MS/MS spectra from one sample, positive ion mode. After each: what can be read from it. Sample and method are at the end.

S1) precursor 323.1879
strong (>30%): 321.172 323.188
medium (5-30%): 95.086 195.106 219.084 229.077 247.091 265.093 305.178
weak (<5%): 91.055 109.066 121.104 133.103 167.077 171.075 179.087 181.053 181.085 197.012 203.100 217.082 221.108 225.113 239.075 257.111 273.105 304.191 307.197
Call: Best ion formula, uncertain: C18H27O5+. A better scan would help confirm this. RT = 250 s

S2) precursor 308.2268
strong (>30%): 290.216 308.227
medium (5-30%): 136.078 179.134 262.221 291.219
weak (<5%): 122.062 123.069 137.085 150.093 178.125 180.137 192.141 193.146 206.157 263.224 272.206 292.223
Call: Precursor loses H2O to 290.216, CH2O2 to 262.221. Tentative formulas, best first: C15H34NO3S+, score 0.10. RT = 251 s

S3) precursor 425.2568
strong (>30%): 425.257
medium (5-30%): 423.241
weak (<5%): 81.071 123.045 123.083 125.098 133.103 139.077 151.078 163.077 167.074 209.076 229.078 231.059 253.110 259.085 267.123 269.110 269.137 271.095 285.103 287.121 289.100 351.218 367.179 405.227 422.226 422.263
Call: Low-mass fragments fit 81.071 C6H9+. Tentative formulas, best first: C24H33N4O3+, score 0.12. RT = 256 s

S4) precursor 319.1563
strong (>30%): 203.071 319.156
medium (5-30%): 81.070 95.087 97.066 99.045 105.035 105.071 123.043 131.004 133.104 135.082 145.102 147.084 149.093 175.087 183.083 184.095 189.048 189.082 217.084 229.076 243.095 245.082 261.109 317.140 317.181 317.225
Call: Best ion formula, uncertain: C18H23O5+. A better scan would help confirm this. Estimated probability 0.74. RT = 257 s.
Peaks:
319.156 C18H23O5+ precursor
245.082 C14H13O4+
217.084 C13H13O3+
203.071 C12H11O3+
183.083 C13H11O+
145.102 C11H13+
135.082 C9H11O+
123.043 C7H7O2+
105.071 C8H9+
105.035 C7H5O+
99.045 C5H7O2+
97.066 C6H9O+
95.087 C7H11+
81.070 C6H9+

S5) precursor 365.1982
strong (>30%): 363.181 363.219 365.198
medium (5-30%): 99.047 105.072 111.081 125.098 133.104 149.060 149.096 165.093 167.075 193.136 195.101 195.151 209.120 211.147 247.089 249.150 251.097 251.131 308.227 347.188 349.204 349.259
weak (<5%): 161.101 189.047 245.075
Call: Best ion formula, uncertain: C20H29O6+. A better scan would help confirm this. RT = 259 s

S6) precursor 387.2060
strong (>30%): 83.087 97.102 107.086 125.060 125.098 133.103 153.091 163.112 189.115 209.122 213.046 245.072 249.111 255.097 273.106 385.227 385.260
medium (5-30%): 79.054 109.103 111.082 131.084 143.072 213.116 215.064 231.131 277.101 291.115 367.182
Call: Low-mass fragments fit 125.098 C8H13O+, 97.102 C7H13+, 83.087 C6H11+. RT = 261 s

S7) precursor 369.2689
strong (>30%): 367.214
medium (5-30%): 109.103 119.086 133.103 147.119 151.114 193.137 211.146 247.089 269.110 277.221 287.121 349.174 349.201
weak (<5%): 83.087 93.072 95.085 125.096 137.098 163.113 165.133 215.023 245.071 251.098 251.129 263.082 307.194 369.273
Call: Best ion formula, uncertain: C21H37O5+. A better scan would help confirm this. Some main peaks are unassigned, so the spectrum may be mixed. RT = 265 s

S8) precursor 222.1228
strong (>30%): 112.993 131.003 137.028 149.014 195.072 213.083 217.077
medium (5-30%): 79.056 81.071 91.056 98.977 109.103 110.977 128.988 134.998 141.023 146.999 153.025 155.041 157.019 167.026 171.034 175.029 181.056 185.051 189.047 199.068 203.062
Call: Low-mass fragments fit 81.071 C6H9+. RT = 267 s

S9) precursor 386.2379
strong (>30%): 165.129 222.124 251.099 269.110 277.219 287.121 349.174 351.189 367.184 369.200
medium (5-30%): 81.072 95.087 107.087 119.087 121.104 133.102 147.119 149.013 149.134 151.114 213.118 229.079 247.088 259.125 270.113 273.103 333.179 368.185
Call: Low-mass fragments fit 149.134 C11H17+, 107.087 C8H11+, 95.087 C7H11+, 81.072 C6H9+. RT = 268 s

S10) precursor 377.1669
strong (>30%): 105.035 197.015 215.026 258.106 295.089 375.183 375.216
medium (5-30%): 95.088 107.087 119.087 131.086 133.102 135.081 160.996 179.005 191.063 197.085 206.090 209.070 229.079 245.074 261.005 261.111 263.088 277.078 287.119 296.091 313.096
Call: Low-mass fragments fit 107.087 C8H11+. RT = 278 s

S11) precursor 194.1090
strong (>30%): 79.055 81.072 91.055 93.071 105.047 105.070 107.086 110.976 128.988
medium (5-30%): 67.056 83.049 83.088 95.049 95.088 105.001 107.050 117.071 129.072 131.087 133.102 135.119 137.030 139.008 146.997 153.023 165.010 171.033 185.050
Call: No annotation. RT = 279 s

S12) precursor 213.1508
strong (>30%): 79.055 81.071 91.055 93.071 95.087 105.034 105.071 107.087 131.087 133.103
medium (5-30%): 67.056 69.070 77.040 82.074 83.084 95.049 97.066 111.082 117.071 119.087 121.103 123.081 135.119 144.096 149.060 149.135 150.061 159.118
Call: Ion formula C12H21O3+; adduct and structure open. A better scan would help confirm this. Estimated probability 0.97. RT = 280 s.
Peaks:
159.118 C12H15+
133.103 C10H13+
131.087 C10H11+
123.081 C8H11O+
121.103 C9H13+
119.087 C9H11+
117.071 C9H9+
111.082 C7H11O+
107.087 C8H11+
105.071 C8H9+
105.034 C7H5O+
97.066 C6H9O+
95.087 C7H11+
95.049 C6H7O+
93.071 C7H9+
91.055 C7H7+
83.084 C6H11+
81.071 C6H9+
79.055 C6H7+
77.040 C6H5+
69.070 C5H9+
67.056 C5H7+

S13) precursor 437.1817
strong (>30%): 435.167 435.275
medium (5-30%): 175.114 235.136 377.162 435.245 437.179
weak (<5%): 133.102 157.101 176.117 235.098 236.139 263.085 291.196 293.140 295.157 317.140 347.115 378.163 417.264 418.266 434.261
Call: Best ion formula, uncertain: C20H30NaO9+. A better scan would help confirm this. Some main peaks are unassigned, so the spectrum may be mixed. RT = 284 s

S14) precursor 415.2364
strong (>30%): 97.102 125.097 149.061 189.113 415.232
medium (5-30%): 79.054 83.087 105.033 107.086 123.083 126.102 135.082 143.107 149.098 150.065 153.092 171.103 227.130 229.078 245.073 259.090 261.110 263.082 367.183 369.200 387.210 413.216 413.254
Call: Best ion formula, uncertain: C21H35O8+. Estimated probability 0.76. RT = 285 s.
Peaks:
415.232 C21H35O8+ precursor
227.130 C12H19O4+
189.113 C9H17O4+
171.103 C9H15O3+
153.092 C9H13O2+
149.098 C10H13O+
149.061 C9H9O2+
143.107 C8H15O2+
135.082 C9H11O+
125.097 C8H13O+
107.086 C8H11+
105.033 C7H5O+
97.102 C7H13+
83.087 C6H11+
79.054 C6H7+

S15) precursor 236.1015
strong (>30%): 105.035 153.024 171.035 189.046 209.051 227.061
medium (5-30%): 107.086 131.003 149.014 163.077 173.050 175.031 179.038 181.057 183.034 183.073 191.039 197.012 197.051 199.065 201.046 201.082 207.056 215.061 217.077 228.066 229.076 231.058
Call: No confident match or formula. RT = 286 s

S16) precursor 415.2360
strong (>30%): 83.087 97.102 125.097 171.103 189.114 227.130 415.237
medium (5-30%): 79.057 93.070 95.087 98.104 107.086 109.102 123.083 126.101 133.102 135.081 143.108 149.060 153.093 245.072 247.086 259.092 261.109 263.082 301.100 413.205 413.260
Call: Best ion formula, uncertain: C21H35O8+. Estimated probability 0.67. RT = 287 s.
Peaks:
415.237 C21H35O8+ precursor
227.130 C12H19O4+
189.114 C9H17O4+
171.103 C9H15O3+
153.093 C9H13O2+
149.060 C9H9O2+
143.108 C8H15O2+
135.081 C9H11O+
133.102 C10H13+
125.097 C8H13O+
109.102 C8H13+
107.086 C8H11+
97.102 C7H13+
95.087 C7H11+
93.070 C7H9+
83.087 C6H11+

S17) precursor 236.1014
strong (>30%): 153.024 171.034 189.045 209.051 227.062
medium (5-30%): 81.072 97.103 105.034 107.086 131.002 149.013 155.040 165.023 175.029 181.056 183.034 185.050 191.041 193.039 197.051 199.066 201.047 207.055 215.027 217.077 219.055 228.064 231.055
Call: Low-mass fragments fit 81.072 C6H9+. RT = 287 s

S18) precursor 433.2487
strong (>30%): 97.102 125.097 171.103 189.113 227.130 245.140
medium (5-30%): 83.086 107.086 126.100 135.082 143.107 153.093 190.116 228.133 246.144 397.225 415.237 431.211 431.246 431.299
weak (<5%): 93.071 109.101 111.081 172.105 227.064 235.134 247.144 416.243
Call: Best ion formula, uncertain: C21H37O9+. RT = 288 s.
Peaks:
415.237 C21H35O8+
397.225 C21H33O7+
245.140 C12H21O5+
227.130 C12H19O4+
189.113 C9H17O4+
171.103 C9H15O3+
153.093 C9H13O2+
143.107 C8H15O2+
135.082 C9H11O+
125.097 C8H13O+
109.101 C8H13+
107.086 C8H11+
97.102 C7H13+
83.086 C6H11+

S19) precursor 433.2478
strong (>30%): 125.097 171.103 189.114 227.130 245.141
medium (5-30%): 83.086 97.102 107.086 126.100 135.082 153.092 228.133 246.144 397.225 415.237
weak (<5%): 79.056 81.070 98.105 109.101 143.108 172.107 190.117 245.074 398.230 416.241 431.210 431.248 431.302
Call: Reads as magnesium adduct ion (MgC18H39N3O5S+). Estimated probability 0.54. RT = 289 s

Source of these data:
Source: Homo sapiens
MS platform: impact
Sample metadata: method: C18 reverse phase, positive ESI, Bruker Maxis Impact; extract: methanol-water (1:1); clinical group: healthy; material: feces
Dataset: SEED Grants - - Fecal
Keywords: GNPS, SEED Grants, Metabolomics, Fecal
